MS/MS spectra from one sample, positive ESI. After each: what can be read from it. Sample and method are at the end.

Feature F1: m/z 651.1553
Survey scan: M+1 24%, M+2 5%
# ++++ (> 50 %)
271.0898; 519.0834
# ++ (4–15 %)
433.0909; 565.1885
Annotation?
Ion formula C29H31O17+; adduct and structure open. A better scan would help confirm this. Much of the strong signal is not assigned to this ion. It comes off at 52.5 min. Energy setting: 35.

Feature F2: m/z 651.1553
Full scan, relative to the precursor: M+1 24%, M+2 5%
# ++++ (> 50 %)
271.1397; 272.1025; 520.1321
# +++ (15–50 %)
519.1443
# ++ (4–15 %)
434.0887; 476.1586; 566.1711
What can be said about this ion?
Ion formula C29H31O17+; adduct and structure open. A better scan would help confirm this. It comes off at 52.5 min. Energy setting: 35.

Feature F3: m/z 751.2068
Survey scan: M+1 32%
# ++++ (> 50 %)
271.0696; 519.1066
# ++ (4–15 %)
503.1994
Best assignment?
Candidate ion formulas, none certain: C28H40N4O18P+ 0.23. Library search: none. It comes off at 52.5 min. Energy setting: 35.

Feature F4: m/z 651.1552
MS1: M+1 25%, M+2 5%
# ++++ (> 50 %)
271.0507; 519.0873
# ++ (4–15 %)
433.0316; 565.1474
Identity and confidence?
Ion formula C29H31O17+; adduct and structure open. A better scan would help confirm this. Much of the strong signal is not assigned to this ion. It comes off at 52.5 min. Energy setting: 35.

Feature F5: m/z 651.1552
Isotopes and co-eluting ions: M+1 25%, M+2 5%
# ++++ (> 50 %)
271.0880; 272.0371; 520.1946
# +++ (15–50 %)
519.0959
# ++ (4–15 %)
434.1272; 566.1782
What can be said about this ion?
Ion formula C29H31O17+; adduct and structure open. A better scan would help confirm this. Much of the strong signal is not assigned to this ion. It comes off at 52.5 min. Energy setting: 35.

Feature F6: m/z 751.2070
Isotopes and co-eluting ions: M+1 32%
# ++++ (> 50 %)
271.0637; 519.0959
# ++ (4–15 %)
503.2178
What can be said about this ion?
Candidate ion formulas, none certain: C28H40N4O18P+ 0.17. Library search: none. It comes off at 52.6 min. Energy setting: 35.

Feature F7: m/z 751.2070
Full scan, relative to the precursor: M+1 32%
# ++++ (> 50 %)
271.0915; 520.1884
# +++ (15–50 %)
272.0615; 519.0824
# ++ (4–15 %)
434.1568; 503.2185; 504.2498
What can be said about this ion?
Candidate ion formulas, none certain: C28H40N4O18P+ 0.13. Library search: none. It comes off at 52.6 min. Energy setting: 35.

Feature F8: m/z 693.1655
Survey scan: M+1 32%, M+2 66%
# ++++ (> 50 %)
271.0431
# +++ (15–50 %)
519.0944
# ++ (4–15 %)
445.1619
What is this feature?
Candidate ion formulas, none certain: C30H30N4NaO14+ 0.09. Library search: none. It comes off at 52.6 min. Energy setting: 35.

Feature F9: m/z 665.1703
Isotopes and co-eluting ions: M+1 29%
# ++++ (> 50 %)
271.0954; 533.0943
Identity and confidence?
Candidate ion formulas, none certain: C24H34N4O16P+ 0.17. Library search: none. It comes off at 52.6 min. Energy setting: 35.

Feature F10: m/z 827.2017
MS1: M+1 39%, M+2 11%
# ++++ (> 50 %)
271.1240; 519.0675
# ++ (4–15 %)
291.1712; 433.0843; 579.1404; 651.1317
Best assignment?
Ion formula C39H39O20+; adduct and structure open. A better scan would help confirm this. Much of the strong signal is not assigned to this ion. It comes off at 52.6 min. Energy setting: 35.

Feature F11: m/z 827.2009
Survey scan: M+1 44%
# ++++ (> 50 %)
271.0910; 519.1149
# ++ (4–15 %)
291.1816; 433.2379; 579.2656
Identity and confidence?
C39H39O20+; most likely C39H38O20 as [M+H]+. No structure assigned. A better scan would help confirm this. It comes off at 52.7 min. Energy setting: 35.
Peak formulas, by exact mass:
  519.1149 C24H23O13+
  433.2379 C28H33O4+

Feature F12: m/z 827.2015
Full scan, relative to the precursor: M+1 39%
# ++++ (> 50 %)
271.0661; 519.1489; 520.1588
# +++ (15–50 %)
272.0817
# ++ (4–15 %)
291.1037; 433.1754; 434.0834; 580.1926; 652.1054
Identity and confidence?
C39H39O20+; most likely C39H38O20 as [M+H]+. No structure assigned. A better scan would help confirm this. It comes off at 52.7 min. Energy setting: 35.
Peak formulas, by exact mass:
  520.1588 C25H28O12+•
  519.1489 C25H27O12+
  271.0661 C8H15O10+

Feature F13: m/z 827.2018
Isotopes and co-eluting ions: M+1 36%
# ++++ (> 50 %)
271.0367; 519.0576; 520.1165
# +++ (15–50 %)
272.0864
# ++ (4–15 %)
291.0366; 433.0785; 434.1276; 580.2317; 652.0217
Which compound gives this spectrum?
C39H39O20+; most likely C39H38O20 as [M+H]+. No structure assigned. A better scan would help confirm this. It comes off at 52.7 min. Energy setting: 35.
Peak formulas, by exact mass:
  520.1165 C31H20O8+•
  519.0576 C26H15O12+
  433.0785 C20H17O11+

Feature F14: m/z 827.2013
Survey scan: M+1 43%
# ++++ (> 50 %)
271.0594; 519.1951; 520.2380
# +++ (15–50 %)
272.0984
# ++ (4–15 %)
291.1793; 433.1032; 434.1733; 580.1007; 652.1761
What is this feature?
C39H39O20+; most likely C39H38O20 as [M+H]+. No structure assigned. A better scan would help confirm this. It comes off at 52.8 min. Energy setting: 35.
Peak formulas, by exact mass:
  271.0594 C15H11O5+

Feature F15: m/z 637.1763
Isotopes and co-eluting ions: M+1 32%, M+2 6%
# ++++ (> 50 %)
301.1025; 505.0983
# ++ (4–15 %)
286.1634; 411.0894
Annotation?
Tentative composition C29H33O16+. It comes off at 52.8 min. Energy setting: 35.
Peak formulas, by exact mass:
  505.0983 C23H21O13+
  301.1025 C24H13+

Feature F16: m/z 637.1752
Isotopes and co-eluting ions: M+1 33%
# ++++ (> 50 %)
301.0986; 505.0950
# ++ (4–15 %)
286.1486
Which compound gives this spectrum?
Ion formula C29H33O16+; adduct and structure open. A better scan would help confirm this. It comes off at 52.8 min. Energy setting: 35.

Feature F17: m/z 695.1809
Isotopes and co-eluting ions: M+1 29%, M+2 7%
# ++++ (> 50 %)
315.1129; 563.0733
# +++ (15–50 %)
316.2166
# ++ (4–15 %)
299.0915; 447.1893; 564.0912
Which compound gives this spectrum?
Candidate ion formulas, none certain: C25H36N4O17P+ 0.12. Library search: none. It comes off at 53.0 min. Energy setting: 35.

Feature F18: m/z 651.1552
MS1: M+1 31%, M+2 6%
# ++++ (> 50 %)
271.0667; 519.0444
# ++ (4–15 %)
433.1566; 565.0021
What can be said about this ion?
Ion formula C29H31O17+; adduct and structure open. A better scan would help confirm this. It comes off at 53.1 min. Energy setting: 35.
Peak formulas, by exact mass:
  271.0667 C8H15O10+

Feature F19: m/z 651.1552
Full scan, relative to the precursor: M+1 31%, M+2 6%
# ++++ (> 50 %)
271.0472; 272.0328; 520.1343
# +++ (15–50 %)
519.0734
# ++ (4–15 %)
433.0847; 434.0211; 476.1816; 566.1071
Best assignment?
Ion formula C29H31O17+; adduct and structure open. A better scan would help confirm this. It comes off at 53.1 min. Energy setting: 35.
Peak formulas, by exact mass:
  520.1343 C28H24O10+•
  272.0328 C14H8O6+•

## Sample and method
Listed for the study as a whole: Petroselinum crispum, blank sample
Instrument: LTQ-FT (Thermo Fisher Scientific)
This injection: tissue: shoot; treatment: greenhouse grown, 34S labeled; organism: Petroselinum crispum; cultivar: Paramount
Data set: LC-MS analysis of parsley
